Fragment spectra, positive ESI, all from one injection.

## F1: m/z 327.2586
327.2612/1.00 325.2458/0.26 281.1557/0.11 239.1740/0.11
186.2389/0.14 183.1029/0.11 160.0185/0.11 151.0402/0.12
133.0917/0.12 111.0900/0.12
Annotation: Mass differences fit C2H8NO4P to 186.2389. tR 13.3 min.

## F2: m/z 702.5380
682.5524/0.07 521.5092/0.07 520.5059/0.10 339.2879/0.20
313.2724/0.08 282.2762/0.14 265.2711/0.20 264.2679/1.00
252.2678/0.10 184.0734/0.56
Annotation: Tentative composition C39H77NO7P+. Likely class: Glycerophospholipids. (p = 0.79). tR 11.5 min.
Annotated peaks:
  521.5092 C38H65+
  520.5059 C34H66NO2+
  339.2879 C21H39O3+
  313.2724 C19H37O3+
  282.2762 C18H36NO+
  264.2679 C18H34N+
  252.2678 C17H34N+
  184.0734 C5H15NO4P+

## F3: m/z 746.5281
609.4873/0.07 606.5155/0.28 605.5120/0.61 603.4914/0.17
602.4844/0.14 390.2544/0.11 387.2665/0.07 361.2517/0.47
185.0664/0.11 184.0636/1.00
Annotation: Mass differences fit C2H8NO4P to 605.5120. tR 12.4 min.

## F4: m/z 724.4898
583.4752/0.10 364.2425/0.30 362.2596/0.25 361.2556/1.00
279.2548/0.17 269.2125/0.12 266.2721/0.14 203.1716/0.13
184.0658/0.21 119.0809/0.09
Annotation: Mass differences fit C2H8NO4P to 583.4752. tR 12.3 min.

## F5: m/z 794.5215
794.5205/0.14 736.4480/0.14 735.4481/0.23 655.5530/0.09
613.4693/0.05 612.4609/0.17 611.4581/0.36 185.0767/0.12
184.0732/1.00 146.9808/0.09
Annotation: Tentative composition C42H78NNaO9P+. A better scan would help confirm this. (p = 0.67). tR 10.2 min.
Annotated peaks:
  794.5205 C42H78NNaO9P+ precursor
  736.4480 C38H68NNaO9P+
  146.9808 C2H5NaO4P+

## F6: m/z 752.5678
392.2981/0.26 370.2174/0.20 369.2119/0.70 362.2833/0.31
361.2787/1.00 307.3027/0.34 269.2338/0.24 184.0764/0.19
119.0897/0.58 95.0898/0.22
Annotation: Unknown. tR 7.4 min.

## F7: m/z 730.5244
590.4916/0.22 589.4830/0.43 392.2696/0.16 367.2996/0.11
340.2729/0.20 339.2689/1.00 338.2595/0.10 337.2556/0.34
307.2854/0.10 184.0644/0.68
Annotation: Not annotated. tR 12.5 min.

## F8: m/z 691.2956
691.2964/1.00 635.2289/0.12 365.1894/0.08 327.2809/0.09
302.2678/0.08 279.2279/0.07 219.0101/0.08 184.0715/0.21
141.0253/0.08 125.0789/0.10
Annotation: Mass differences fit C4H8 to 635.2289. tR 10.0 min.

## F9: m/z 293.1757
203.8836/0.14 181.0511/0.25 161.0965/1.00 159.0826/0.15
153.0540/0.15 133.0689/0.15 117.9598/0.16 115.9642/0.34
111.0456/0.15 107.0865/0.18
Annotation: Ion formula C17H25O4+; adduct and structure open. A better scan would help confirm this. tR 6.5 min.

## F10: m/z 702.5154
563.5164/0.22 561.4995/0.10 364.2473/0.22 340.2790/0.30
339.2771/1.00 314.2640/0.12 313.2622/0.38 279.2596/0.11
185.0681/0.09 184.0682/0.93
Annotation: Mass differences fit C2H8NO4P to 561.4995. tR 10.3 min.

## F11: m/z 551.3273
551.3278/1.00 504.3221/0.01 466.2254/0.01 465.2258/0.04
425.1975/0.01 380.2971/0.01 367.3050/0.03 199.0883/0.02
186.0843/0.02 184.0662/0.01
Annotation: Tentative composition C34H48O4P+. The call may need more than this one scan. tR 6.8 min.

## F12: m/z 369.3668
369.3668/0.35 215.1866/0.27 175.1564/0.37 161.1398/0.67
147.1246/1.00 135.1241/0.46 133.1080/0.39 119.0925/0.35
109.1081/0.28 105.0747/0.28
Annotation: Low-mass fragments fit 161.1398 C6H17N4O+, 147.1246 C5H15N4O+. tR 12.1 min.

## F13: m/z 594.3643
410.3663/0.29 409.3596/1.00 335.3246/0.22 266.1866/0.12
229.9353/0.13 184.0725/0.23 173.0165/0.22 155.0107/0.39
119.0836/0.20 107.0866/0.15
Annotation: Low-mass fragments fit 107.0866 C8H11+. tR 8.2 min.

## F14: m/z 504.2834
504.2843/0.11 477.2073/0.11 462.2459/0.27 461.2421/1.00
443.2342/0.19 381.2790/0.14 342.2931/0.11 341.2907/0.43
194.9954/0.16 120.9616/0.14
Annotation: Ranked ion formulas (unconfirmed): C23H48KNO6P+, score 0.10. tR 6.7 min.

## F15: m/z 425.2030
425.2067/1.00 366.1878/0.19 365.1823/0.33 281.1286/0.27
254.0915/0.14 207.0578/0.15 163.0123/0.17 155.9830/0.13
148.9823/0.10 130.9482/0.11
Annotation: Mass differences fit C2H4O2 to 365.1823. tR 8.0 min.

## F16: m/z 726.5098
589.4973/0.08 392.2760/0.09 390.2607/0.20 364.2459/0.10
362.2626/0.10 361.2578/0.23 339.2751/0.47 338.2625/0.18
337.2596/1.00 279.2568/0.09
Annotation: Unknown. tR 12.5 min.

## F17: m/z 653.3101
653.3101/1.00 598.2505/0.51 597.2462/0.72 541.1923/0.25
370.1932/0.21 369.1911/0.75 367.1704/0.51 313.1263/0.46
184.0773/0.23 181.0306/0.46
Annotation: Mass differences fit C4H8 to 597.2462. tR 8.5 min.

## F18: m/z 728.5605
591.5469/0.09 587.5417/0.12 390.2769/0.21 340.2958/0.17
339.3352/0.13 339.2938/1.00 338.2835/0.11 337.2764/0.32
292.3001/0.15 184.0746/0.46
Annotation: Tentative composition C41H79NO7P+. Likely class: Glycerophospholipids. (p = 0.83). tR 7.4 min.
Annotated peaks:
  591.5469 C35H76O4P+
  587.5417 C39H71O3+
  292.3001 C20H38N+
  184.0746 C12H10NO+

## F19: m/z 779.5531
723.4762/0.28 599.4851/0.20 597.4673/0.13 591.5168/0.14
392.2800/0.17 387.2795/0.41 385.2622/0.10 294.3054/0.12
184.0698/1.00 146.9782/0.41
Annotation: C40H80N2O10P+; most likely C40H76NO10P as [M+NH4]+. No structure assigned. Likely class: Glycerophospholipids. (p = 0.76). tR 10.0 min.
Annotated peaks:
  392.2800 C23H38NO4+

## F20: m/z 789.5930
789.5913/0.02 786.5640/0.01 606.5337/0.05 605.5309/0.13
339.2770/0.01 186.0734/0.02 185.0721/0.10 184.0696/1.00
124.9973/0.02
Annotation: Tentative composition C46H82N2O6P+. tR 12.6 min.

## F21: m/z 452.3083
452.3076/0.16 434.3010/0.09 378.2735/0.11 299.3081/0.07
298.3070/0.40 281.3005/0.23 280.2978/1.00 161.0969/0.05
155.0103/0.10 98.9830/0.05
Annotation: A weak lead: LPE O-17:1, C22H46NO6P, [M+H]+. A better scan would help confirm this. (p = 0.69). tR 6.6 min.
Annotated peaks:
  452.3076 C22H47NO6P+ precursor
  434.3010 C22H45NO5P+
  378.2735 C19H41NO4P+
  298.3070 C19H40NO+
  280.2978 C19H38N+
  161.0969 C11H13O+
  155.0103 C3H8O5P+
  98.9830 H4O4P+

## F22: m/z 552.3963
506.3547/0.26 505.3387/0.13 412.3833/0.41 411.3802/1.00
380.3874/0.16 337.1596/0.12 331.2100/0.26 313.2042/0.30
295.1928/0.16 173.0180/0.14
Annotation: Ion formula C28H59NO7P+; adduct and structure open. Likely class: Glycerophospholipids. A better scan would help confirm this. (p = 0.96). tR 9.1 min.
Annotated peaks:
  506.3547 C26H53NO6P+
  411.3802 C26H51O3+
  380.3874 C25H50NO+

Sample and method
Source: Homo sapiens
Instrument: maXis
Study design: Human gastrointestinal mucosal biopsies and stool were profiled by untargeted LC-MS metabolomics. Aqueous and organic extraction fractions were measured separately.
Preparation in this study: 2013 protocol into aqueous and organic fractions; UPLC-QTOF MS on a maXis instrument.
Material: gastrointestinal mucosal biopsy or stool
Method: organic extract, maXis
Data set: Human dataset
Keywords: Human, Gastrointestinal tract
Accession: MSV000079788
